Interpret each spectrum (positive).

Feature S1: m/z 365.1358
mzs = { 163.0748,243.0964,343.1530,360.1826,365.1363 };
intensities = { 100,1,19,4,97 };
ann = ["C10H11O2+","","","","C20H22NaO5+ precursor"]
-> [M+Na]+ of C20H22O5; a weak lead is Di(propylene glycol) dibenzoate, CC(COCC(C)OC(=O)c1ccccc1)OC(=O)c1ccccc1 or something close to it. This ion alone may not settle the call. Retention 0.9 min.

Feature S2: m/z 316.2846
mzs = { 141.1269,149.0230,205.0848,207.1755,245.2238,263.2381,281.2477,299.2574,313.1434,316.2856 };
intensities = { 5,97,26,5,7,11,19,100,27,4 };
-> Likely formula C18H34O3 ([M+NH4]+, ion C18H38NO3+). Retention 1.1 min.

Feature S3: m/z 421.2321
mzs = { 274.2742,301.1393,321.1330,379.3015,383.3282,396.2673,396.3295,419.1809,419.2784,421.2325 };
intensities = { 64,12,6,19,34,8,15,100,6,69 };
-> Ion formula probably C18H39NaO7P+. This ion alone may not settle the call. Some main peaks are unassigned, so the spectrum may be mixed. Retention 1.2 min.

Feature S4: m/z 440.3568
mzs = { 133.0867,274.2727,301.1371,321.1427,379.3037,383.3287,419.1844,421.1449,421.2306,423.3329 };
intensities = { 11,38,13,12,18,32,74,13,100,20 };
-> Ion formula probably C22H50NO7+. A better scan would help confirm this. Some main peaks are unassigned, so the spectrum may be mixed. Retention 1.2 min.

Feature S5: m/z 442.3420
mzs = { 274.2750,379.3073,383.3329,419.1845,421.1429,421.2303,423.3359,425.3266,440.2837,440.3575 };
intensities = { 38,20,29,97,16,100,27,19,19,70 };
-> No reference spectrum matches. No confident formula. Retention 1.2 min.

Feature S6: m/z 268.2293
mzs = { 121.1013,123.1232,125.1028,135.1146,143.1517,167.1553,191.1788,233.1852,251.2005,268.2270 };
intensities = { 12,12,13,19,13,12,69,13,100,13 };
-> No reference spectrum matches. No confident formula. Retention 1.2 min.

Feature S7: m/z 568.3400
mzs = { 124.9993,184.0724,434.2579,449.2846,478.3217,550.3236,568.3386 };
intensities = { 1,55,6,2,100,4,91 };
ann = ["","C5H15NO4P+","","","C28H47O4P+•","","C30H51NO7P+ precursor"]
-> Probably LPC 22:6, C30H50NO7P, as [M+H]+. Retention 1.1 min.

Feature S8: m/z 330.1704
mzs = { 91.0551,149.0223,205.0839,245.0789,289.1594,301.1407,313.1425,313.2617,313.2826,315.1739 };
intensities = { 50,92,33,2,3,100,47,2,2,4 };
ann = ["C7H7+","C8H5O3+","","","","","C19H21O4+","","",""]
-> Ion formula C19H24NO4+; adduct and structure open. This ion alone may not settle the call. Retention 1.1 min.

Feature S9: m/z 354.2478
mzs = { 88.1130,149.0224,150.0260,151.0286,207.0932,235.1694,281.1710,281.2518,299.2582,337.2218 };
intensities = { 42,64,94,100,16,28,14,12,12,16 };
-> Ion formula probably C16H36NO7+. The call may need more than this one scan. Some main peaks are unassigned, so the spectrum may be mixed. Retention 1.0 min.

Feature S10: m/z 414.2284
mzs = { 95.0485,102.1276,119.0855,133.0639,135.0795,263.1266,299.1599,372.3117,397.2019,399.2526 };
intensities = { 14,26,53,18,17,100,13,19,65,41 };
ann = ["C6H7O+","","C9H11+","C9H9O+","C9H11O+","C15H19O4+","","","C24H29O5+",""]
-> Ion formula probably C24H32NO5+. A better scan would help confirm this. Retention 1.0 min.

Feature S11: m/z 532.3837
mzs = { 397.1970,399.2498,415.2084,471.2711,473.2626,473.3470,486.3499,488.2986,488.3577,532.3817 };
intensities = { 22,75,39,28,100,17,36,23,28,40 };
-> Ion formula probably C28H54NO8+. Some main peaks are unassigned, so the spectrum may be mixed. Retention 1.2 min.

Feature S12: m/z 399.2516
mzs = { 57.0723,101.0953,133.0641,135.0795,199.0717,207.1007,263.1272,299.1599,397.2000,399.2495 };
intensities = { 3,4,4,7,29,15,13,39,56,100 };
ann = ["","C6H13O+","C9H9O+","C9H11O+","C6H16O5P+","C12H15O3+","","C12H28O6P+","","C18H40O7P+ precursor"]
-> Ion formula probably C18H40O7P+. Class: Organic phosphoric acids and derivatives. A better scan would help confirm this. Retention 1.2 min.

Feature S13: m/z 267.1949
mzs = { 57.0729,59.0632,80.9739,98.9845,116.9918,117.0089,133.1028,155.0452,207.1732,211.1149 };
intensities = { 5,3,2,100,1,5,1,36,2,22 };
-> Ion formula C16H27O3+; adduct and structure open. This ion alone may not settle the call. Some main peaks are unassigned, so the spectrum may be mixed. Retention 1.1 min.

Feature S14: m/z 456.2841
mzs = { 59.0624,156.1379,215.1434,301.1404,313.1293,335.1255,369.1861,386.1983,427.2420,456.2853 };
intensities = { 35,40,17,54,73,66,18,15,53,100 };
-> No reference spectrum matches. No confident formula. Retention 1.1 min.

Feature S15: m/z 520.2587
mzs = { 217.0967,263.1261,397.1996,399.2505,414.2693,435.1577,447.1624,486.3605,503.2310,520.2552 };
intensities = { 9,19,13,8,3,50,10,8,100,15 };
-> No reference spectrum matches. Ranked ion formulas (unconfirmed): C29H40NNaO4P+ (75% of fragment height). Top candidate: [M+Na]+ of C29H40NO4P. Assuming C29H40NNaO4P+: fragment formulas: 503.2310 C29H37NaO4P+, 217.0967 C8H19NaO3P+. Mass differences fit NH3 to 503.2310. Retention 1.1 min.

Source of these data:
Organism: Mus musculus
Genotype: Abca1/Abcg1 double knockout, rod specific
Material: retinal tissue
Time: 1 year old
Study: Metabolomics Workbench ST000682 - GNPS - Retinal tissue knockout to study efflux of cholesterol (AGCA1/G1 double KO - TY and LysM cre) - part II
